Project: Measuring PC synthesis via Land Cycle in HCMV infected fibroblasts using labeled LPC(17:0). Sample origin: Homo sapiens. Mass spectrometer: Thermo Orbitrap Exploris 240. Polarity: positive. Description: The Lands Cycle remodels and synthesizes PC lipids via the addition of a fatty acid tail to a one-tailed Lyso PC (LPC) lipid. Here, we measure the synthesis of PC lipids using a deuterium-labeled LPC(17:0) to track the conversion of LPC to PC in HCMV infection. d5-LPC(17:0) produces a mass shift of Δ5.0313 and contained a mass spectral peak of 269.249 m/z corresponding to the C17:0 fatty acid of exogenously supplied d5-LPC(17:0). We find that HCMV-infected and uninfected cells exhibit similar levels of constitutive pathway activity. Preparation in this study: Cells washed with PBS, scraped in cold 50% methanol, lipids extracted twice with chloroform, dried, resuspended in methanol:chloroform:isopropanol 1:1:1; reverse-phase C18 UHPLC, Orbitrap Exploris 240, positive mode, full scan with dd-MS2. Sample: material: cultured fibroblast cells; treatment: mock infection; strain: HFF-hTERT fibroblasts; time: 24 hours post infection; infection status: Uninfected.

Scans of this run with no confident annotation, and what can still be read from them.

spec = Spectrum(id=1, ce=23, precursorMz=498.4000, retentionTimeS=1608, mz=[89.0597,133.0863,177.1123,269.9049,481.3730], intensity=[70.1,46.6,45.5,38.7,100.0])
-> C25H56NO8+; most likely C25H52O8 as [M+NH4]+. No structure assigned. (p = 0.71).
Possible structures for C25H52O8 [M+NH4]+ (probability): CCCCCCCCCCCOCCOCCOCCOCCOCCOCCOCCO 49%; something else 51%
Annotated peaks: 89.0597 = C4H9O2+; 133.0863 = C6H13O3+; 177.1123 = C8H17O4+; 481.3730 = C25H53O8+

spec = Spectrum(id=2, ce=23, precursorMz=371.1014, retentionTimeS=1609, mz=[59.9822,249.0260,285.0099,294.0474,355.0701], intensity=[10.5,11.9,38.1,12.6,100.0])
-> Reads as siloxane background ion. A better scan would help confirm this. (p = 0.93)

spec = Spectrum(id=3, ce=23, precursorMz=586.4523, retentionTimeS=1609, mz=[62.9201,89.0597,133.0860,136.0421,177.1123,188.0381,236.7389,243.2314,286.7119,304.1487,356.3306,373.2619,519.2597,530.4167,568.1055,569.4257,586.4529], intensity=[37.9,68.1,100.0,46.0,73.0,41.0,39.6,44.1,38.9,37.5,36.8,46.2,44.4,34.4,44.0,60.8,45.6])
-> Ion formula probably C29H64NO10+.

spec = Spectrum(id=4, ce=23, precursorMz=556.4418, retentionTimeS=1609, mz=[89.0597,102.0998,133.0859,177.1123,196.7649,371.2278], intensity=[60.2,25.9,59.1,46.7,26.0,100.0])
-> Tentatively Octaethylene glycol monododecyl ether, CCCCCCCCCCCCOCCOCCOCCOCCOCCOCCOCCOCCO or a related isomer (C28H58O9, [M+NH4]+). Class: Organooxygen compounds. (p = 0.64).
Possible structures for C28H58O9 [M+NH4]+ (probability): Octaethylene glycol monododecyl ether, CCCCCCCCCCCCOCCOCCOCCOCCOCCOCCOCCOCCO 64%; something else 36%
Annotated peaks: 89.0597 = C4H9O2+; 133.0859 = C6H13O3+; 177.1123 = C8H17O4+; 371.2278 = C16H35O9+

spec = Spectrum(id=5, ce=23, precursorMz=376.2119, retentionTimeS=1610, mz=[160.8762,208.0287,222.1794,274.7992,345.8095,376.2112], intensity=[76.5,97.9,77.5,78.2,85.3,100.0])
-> Ion formula probably C21H30NO5+. Another ion of the same compound would help confirm this. Much of the strong signal is not assigned to this ion.

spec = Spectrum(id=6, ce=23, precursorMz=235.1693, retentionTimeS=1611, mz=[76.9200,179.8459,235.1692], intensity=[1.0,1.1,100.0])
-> Ion formula probably C15H23O2+. A better scan would help confirm this.

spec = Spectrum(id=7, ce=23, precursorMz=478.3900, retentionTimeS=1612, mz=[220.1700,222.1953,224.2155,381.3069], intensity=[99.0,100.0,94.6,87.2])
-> Ion formula probably C29H52NO4+. A better scan would help confirm this. The spectrum may be mixed.

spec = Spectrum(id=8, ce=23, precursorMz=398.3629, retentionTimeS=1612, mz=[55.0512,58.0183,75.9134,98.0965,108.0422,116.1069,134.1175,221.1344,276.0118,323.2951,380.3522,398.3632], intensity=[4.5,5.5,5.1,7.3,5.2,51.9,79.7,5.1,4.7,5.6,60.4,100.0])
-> Tentatively the lipid FA 18:1 amide of diisopropanolamine (C24H47NO3, [M+H]+). (p = 0.62).
Annotated peaks: 98.0965 = C6H12N+; 116.1069 = C6H14NO+; 134.1175 = C6H16NO2+; 323.2951 = C21H39O2+; 380.3522 = C24H46NO2+; 398.3632 = C24H48NO3+ (precursor)

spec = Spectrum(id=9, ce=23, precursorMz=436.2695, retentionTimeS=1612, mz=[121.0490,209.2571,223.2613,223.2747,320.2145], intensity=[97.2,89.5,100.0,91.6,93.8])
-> Ion formula probably C24H38NO6+. Much of the strong signal is not assigned to this ion.

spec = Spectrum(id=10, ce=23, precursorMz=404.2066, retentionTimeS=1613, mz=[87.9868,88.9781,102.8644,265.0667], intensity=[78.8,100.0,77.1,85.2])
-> Ion formula probably C22H30NO6+. A better scan would help confirm this. Much of the strong signal is not assigned to this ion.

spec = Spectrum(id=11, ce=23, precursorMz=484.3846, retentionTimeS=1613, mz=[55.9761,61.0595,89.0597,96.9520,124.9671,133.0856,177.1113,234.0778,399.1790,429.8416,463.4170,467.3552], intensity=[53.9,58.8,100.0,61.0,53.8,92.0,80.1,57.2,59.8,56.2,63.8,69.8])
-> Ion formula probably C24H54NO8+. A better scan would help confirm this. The spectrum may be mixed.

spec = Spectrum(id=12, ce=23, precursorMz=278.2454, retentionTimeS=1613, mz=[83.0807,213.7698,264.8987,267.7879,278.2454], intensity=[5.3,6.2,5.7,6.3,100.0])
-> Ion formula probably C16H33NNaO+. Another ion of the same compound would help confirm this.

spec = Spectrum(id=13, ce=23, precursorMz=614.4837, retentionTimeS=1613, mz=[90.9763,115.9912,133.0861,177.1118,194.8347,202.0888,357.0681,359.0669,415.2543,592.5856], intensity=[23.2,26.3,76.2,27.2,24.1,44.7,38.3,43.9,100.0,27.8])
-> Tentatively CCCCCCCCCCCCCOCCOCCOCCOCCOCCOCCOCCOCCOCCO or a related isomer (C31H64O10, [M+NH4]+). Much of the strong signal is not assigned to this ion.

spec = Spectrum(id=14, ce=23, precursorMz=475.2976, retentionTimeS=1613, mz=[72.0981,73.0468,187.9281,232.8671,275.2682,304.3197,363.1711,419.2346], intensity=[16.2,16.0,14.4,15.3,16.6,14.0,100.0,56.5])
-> Ion formula probably C28H44O4P+. A better scan would help confirm this. (p = 0.85).
Possible structures for C28H43O4P [M+H]+ (probability): bis(2,4-ditert-butylphenyl) hydrogen phosphate, CC(C)(C)c1ccc(OP(=O)(O)Oc2ccc(C(C)(C)C)cc2C(C)(C)C)c(C(C)(C)C)c1 30%; CC(C)(C)CC(C)(C)c1ccc(OP(=O)(O)Oc2ccc(C(C)(C)CC(C)(C)C)cc2)cc1 23%; bis(4-octylphenyl) hydrogen phosphate, CCCCCCCCc1ccc(OP(=O)(O)Oc2ccc(CCCCCCCC)cc2)cc1 3%; something else 44%
Annotated peaks: 363.1711 = C20H28O4P+; 419.2346 = C24H36O4P+

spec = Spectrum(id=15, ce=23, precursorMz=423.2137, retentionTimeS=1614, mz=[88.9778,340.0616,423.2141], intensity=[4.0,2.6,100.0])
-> Ion formula probably C24H32NaO5+. Another ion of the same compound would help confirm this.

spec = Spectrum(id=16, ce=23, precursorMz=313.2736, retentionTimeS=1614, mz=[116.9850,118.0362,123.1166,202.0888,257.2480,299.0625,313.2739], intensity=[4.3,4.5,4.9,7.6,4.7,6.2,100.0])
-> The ion is C19H37O3+. A better scan would help confirm this.

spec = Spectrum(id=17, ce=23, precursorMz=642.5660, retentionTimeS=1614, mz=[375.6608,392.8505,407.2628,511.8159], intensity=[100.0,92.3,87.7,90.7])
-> Reads as inorganic or metal-containing ion. (p = 0.65)

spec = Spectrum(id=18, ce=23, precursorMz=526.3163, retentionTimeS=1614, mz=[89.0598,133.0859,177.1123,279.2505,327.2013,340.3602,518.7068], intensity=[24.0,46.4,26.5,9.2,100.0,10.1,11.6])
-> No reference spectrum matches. No formula scored well. The spectrum may be mixed.

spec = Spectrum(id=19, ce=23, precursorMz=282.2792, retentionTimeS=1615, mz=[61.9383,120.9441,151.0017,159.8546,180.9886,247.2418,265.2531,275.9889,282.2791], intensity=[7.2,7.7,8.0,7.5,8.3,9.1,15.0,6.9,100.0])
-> The ion is C18H36NO+. The spectrum may be mixed.
